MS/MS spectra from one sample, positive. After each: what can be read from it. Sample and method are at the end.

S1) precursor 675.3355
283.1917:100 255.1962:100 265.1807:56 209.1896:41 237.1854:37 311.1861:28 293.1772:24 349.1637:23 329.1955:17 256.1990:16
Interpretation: Tentative composition C34H52NaO12+. This ion alone may not settle the call. Retention time: 4.4 min.
Peak formulas, by exact mass: 311.1861: C17H27O5+; 283.1917: C16H27O4+; 265.1807: C16H25O3+; 255.1962: C15H27O3+; 237.1854: C15H25O2+; 209.1896: C14H25O+

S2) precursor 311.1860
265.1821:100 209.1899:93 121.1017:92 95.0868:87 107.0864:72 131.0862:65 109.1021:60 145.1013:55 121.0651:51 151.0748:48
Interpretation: The ion is C17H27O5+. Retention time: 4.6 min.
Peak formulas, by exact mass: 209.1899: C14H25O+ (loss of C3H2O4); 145.1013: C11H13+ (loss of C6H14O5); 131.0862: C10H11+ (loss of C7H16O5); 121.1017: C9H13+ (loss of C8H14O5); 121.0651: C8H9O+ (loss of C9H18O4); 109.1021: C8H13+; 107.0864: C8H11+

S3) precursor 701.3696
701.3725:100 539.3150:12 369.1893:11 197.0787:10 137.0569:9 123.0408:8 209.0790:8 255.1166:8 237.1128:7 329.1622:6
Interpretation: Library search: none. No formula scored well. Neutral losses: C6H10O5 to 539.3150. Retention time: 4.8 min.

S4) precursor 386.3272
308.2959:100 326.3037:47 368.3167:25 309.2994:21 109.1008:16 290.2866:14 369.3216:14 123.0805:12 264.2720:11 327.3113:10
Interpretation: The ion is C22H44NO4+. A better scan would help confirm this. Retention time: 4.9 min.
Peak formulas, by exact mass: 368.3167: C22H42NO3+ (loss of H2O); 308.2959: C20H38NO+ (loss of C2H6O3); 290.2866: C20H36N+ (loss of C2H8O4); 123.0805: C8H11O+; 109.1008: C8H13+

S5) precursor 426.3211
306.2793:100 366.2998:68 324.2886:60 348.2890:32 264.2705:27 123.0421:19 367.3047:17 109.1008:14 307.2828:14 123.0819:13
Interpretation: [M+H]+ of C24H43NO5; a weak lead is N,O,O-Triacetylsphingosine, CCCCCCCCCCCCCC=CC(OC(C)=O)C(COC(C)=O)NC(C)=O or something close to it. Class: Carboxylic acids and derivatives. Retention time: 4.9 min.
Structure candidates for C24H43NO5 [M+H]+, most likely first: N,O,O-Triacetylsphingosine, CCCCCCCCCCCCCC=CC(OC(C)=O)C(COC(C)=O)NC(C)=O (0.57); something else (0.43)
Peak formulas, by exact mass: 366.2998: C22H40NO3+ (loss of C2H4O2); 348.2890: C22H38NO2+ (loss of C2H6O3); 306.2793: C20H36NO+ (loss of C4H8O4); 264.2705: C18H34N+ (loss of C6H10O5); 109.1008: C8H13+

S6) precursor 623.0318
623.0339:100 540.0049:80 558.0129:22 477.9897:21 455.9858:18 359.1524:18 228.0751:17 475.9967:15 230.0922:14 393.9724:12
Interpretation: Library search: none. No formula scored well. Retention time: 4.9 min.

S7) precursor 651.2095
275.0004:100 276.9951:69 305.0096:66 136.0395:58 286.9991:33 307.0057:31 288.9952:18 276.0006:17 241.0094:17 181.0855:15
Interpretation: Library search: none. No formula scored well. Retention time: 5.0 min.

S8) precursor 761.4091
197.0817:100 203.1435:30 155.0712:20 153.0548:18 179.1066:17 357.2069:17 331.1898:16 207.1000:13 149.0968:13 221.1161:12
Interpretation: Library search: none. No formula scored well. Fragments with one fitting formula: 155.0712 C8H11O3+, 149.0968 C10H13O+. Retention time: 5.1 min.

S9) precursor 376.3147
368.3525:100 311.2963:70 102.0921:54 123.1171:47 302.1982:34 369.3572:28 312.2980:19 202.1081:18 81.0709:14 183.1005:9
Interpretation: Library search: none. No formula scored well. Fragments with one fitting formula: 123.1171 C9H15+, 102.0921 C5H12NO+, 81.0709 C6H9+. Retention time: 5.2 min.

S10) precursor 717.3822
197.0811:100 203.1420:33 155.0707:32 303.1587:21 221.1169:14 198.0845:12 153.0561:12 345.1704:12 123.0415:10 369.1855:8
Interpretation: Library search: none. No formula scored well. Fragments with one fitting formula: 155.0707 C8H11O3+. Retention time: 5.2 min.

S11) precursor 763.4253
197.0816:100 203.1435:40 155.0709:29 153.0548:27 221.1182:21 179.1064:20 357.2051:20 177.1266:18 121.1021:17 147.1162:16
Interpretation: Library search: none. No formula scored well. Fragments with one fitting formula: 155.0709 C8H11O3+, 121.1021 C9H13+. Retention time: 5.3 min.

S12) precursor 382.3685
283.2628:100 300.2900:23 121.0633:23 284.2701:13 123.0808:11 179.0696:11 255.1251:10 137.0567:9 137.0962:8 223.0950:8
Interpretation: Tentative composition C24H48NO2+. Retention time: 5.3 min.
Peak formulas, by exact mass: 300.2900: C18H38NO2+ (loss of C6H10); 283.2628: C18H35O2+ (loss of C6H13N); 137.0962: C9H13O+; 123.0808: C8H11O+

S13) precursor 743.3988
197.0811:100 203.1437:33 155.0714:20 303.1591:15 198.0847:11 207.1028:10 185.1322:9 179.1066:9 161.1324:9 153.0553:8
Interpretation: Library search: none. No formula scored well. Fragments with one fitting formula: 161.1324 C12H17+, 155.0714 C8H11O3+, 153.0553 C8H9O3+. Retention time: 5.4 min.

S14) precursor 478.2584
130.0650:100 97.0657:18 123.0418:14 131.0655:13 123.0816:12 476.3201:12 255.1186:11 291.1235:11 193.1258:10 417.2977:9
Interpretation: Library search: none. No formula scored well. Fragments with one fitting formula: 130.0650 C9H8N+, 123.0816 C8H11O+, 97.0657 C6H9O+. Commonly read as 130.0650 (indole methylene), though other structures fit. Retention time: 5.4 min.

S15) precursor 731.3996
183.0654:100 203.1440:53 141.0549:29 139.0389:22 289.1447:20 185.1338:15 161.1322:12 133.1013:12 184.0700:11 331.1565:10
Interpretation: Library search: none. No formula scored well. Fragments with one fitting formula: 161.1322 C12H17+, 133.1013 C10H13+. Retention time: 5.4 min.

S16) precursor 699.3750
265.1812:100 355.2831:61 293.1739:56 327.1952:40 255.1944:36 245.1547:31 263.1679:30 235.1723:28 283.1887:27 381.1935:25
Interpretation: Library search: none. Tentative formulas, best first: C38H50F3N4O5+ (score 0.34, explains 100%); C41H49F2N4O4+ (score 0.33, explains 100%). Retention time: 5.8 min.

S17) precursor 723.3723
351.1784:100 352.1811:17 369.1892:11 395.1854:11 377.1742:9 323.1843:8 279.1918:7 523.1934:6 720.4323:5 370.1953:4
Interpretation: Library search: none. No formula scored well. Retention time: 6.0 min.

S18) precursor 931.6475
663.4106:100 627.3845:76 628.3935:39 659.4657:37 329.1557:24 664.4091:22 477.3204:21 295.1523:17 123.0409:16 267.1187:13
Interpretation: Ion C52H92NaO12+, likely [2M+Na]+ of C26H46O6; structure open. This ion alone may not settle the call. Retention time: 6.7 min.
Peak formulas, by exact mass: 628.3935: C35H57NaO8+•; 329.1557: C23H21O2+; 295.1523: C14H24NaO5+; 267.1187: C21H15+

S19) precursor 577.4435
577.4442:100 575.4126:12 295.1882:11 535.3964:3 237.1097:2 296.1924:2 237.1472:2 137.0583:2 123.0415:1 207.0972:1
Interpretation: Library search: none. No formula scored well. Neutral losses: C3H6 to 535.3964. Retention time: 7.8 min.

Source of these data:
Acquired on: impact HD
Preparation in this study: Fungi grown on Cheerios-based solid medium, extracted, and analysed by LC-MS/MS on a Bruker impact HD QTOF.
Material: fungal culture extract
Medium: Cheerios-based medium
Run type: medium control
Study: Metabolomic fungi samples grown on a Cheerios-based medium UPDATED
